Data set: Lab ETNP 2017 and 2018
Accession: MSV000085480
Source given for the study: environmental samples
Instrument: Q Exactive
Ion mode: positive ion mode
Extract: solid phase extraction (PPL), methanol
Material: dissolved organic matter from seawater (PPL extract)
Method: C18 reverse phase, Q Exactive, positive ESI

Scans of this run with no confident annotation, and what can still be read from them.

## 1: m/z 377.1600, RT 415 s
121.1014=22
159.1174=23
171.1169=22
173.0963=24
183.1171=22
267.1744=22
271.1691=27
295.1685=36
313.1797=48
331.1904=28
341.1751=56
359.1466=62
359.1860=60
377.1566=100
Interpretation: Small ions: 171.1169 C13H15+, 159.1174 C12H15+, 121.1014 C9H13+.

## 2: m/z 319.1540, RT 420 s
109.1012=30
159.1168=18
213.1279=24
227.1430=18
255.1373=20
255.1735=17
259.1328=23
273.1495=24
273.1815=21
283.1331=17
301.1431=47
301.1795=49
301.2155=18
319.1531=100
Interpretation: The ion is C18H23O5+. May be an in-source fragment. Confidence 1.00.
Peak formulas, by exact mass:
- 109.1012 = C8H13+
- 159.1168 = C12H15+
- 213.1279 = C15H17O+
- 227.1430 = C16H19O+ loss of C2H4O4
- 255.1373 = C17H19O2+ loss of CH2O2 + H2O
- 259.1328 = C16H19O3+ loss of C2H4O2
- 273.1495 = C17H21O3+ loss of CH2O2
- 283.1331 = C18H19O3+ loss of 2 H2O
- 301.1431 = C18H21O4+ loss of H2O
- 319.1531 = C18H23O5+ precursor

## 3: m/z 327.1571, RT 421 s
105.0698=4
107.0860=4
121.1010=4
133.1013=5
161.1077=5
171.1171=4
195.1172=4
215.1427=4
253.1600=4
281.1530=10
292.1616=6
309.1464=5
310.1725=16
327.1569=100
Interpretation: Best ion formula, uncertain: C18H24NaO4+.

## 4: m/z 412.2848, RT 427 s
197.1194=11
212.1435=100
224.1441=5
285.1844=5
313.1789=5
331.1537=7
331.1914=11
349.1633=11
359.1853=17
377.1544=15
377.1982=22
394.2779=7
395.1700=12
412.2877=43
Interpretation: Best ion formula, uncertain: C26H38NO3+. Confidence 0.62.
Peak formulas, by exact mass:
- 197.1194 = C14H15N+•
- 212.1435 = C15H18N+
- 224.1441 = C16H18N+
- 285.1844 = C19H25O2+
- 313.1789 = C20H25O3+ loss of C6H13N
- 412.2877 = C26H38NO3+ precursor

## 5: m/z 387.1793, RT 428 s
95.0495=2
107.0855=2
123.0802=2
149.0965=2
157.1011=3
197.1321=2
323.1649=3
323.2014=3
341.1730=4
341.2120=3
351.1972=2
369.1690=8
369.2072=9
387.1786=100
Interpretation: Mass differences fit H2O to 369.1690, CH2O2 to 341.1730. Small ions: 157.1011 C12H13+, 149.0965 C10H13O+, 123.0802 C8H11O+, 107.0855 C8H11+, 95.0495 C6H7O+.

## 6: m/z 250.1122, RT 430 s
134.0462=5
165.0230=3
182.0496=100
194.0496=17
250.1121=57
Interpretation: Tentatively N-(3-methylbut-2-enyl)-2-methylsulfanyl-7H-purin-6-amine, CSc1nc(NCC=C(C)C)c2[nH]cnc2n1 (C11H15N5S, [M+H]+). Confidence 0.61.
Peak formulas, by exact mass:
- 134.0462 = C5H4N5+
- 182.0496 = C6H8N5S+ loss of C5H8
- 194.0496 = C7H8N5S+ loss of C4H8
- 250.1121 = C11H16N5S+ precursor
Chance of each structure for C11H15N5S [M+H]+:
- N-(3-methylbut-2-enyl)-2-methylsulfanyl-7H-purin-6-amine, CSc1nc(NCC=C(C)C)c2[nH]cnc2n1 0.61
- other 0.39

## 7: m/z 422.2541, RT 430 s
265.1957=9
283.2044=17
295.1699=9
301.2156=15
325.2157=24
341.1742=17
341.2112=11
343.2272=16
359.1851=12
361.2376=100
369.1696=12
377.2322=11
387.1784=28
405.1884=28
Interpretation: Likely formula C23H32O6 ([M+NH4]+, ion C23H36NO6+). Confidence 0.83.
Peak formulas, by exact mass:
- 265.1957 = C20H25+
- 295.1699 = C20H23O2+
- 301.2156 = C20H29O2+
- 325.2157 = C22H29O2+ loss of CH7NO4
- 341.1742 = C21H25O4+ loss of C2H11NO2
- 341.2112 = C22H29O3+ loss of CH7NO3
- 343.2272 = C22H31O3+ loss of CH5NO3
- 359.1851 = C21H27O5+ loss of C2H9NO
- 361.2376 = C22H33O4+ loss of CH3NO2
- 377.2322 = C22H33O5+ loss of CH3NO

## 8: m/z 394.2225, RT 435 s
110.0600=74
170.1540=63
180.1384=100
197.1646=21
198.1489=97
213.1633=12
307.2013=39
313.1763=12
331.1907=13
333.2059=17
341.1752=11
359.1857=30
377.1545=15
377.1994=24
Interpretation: Best ion formula, uncertain: C21H32NO6+. Confidence 0.84.
Peak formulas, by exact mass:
- 170.1540 = C10H20NO+
- 180.1384 = C11H18NO+
- 198.1489 = C11H20NO2+
- 213.1633 = C16H21+
- 331.1907 = C20H27O4+ loss of CH5NO2
- 333.2059 = C20H29O4+ loss of CH3NO2
- 341.1752 = C21H25O4+ loss of 2 H2O + NH3
- 359.1857 = C21H27O5+ loss of H2O + NH3

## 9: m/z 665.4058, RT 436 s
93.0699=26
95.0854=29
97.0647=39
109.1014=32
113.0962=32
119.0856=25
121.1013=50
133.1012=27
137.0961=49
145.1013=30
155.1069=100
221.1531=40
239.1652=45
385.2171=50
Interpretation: Best ion formula, uncertain: C40H57O8+. Confidence 0.64.
Peak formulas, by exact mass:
- 93.0699 = C7H9+
- 95.0854 = C7H11+
- 97.0647 = C6H9O+
- 109.1014 = C8H13+
- 113.0962 = C7H13O+
- 119.0856 = C9H11+
- 121.1013 = C9H13+
- 133.1012 = C10H13+
- 137.0961 = C9H13O+
- 145.1013 = C11H13+
- 155.1069 = C9H15O2+
- 221.1531 = C14H21O2+
- 239.1652 = C14H23O3+
- 385.2171 = C27H29O2+

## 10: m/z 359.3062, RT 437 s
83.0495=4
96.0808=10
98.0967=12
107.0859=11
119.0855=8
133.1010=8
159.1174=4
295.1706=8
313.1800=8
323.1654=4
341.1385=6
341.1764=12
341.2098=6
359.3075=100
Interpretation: Small ions: 159.1174 C12H15+, 133.1010 C10H13+, 119.0855 C9H11+, 107.0859 C8H11+, 98.0967 C6H12N+, 96.0808 C6H10N+, 83.0495 C5H7O+.

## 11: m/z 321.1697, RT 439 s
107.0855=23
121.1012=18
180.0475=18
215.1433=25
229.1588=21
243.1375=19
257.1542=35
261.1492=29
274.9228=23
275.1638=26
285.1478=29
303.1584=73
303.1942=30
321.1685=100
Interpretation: Likely formula C18H24O5 ([M+H]+, ion C18H25O5+). Confidence 0.88.
Peak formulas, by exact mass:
- 107.0855 = C8H11+
- 121.1012 = C9H13+
- 215.1433 = C15H19O+
- 229.1588 = C16H21O+ loss of C2H4O4
- 243.1375 = C16H19O2+ loss of C2H6O3
- 257.1542 = C17H21O2+ loss of CH2O2 + H2O
- 261.1492 = C16H21O3+ loss of C2H4O2
- 275.1638 = C17H23O3+ loss of CH2O2
- 285.1478 = C18H21O3+ loss of 2 H2O
- 303.1584 = C18H23O4+ loss of H2O
- 321.1685 = C18H25O5+ precursor

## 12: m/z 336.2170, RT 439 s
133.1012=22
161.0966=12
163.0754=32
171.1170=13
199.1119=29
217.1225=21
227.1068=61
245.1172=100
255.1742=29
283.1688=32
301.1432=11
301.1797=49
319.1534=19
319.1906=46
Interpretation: Likely formula C19H26O4 ([M+NH4]+, ion C19H30NO4+). Confidence 0.98.
Peak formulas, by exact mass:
- 133.1012 = C10H13+
- 161.0966 = C11H13O+
- 163.0754 = C10H11O2+
- 171.1170 = C13H15+
- 217.1225 = C14H17O2+
- 255.1742 = C18H23O+ loss of CH7NO3
- 283.1688 = C19H23O2+ loss of 2 H2O + NH3
- 301.1797 = C19H25O3+ loss of H2O + NH3
- 319.1906 = C19H27O4+ loss of NH3

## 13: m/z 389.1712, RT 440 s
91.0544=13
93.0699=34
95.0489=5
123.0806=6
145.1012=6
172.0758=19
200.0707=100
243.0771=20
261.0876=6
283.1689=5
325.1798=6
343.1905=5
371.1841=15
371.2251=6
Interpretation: Ranked ion formulas (unconfirmed): C20H25N2O6+ (score 0.55, explains 79%). If right, neutral C20H24N2O6, [M+H]+. If C20H25N2O6+: fragment formulas: 283.1689 C19H23O2+, 261.0876 C13H13N2O4+, 243.0771 C13H11N2O3+, 200.0707 C12H10NO2+, 172.0758 C11H10NO+, 145.1012 C11H13+, 123.0806 C8H11O+, 95.0489 C6H7O+, 93.0699 C7H9+, 91.0544 C7H7+.

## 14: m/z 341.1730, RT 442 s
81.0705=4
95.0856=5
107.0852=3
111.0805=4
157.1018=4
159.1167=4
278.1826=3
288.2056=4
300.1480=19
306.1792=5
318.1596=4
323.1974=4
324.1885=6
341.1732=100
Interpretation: Small ions: 159.1167 C12H15+, 157.1018 C12H13+, 111.0805 C7H11O+, 107.0852 C8H11+, 95.0856 C7H11+.

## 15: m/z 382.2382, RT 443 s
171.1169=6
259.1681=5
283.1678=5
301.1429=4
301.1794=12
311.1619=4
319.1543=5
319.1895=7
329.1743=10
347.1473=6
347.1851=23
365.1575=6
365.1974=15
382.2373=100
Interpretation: Small ions: 171.1169 C13H15+.
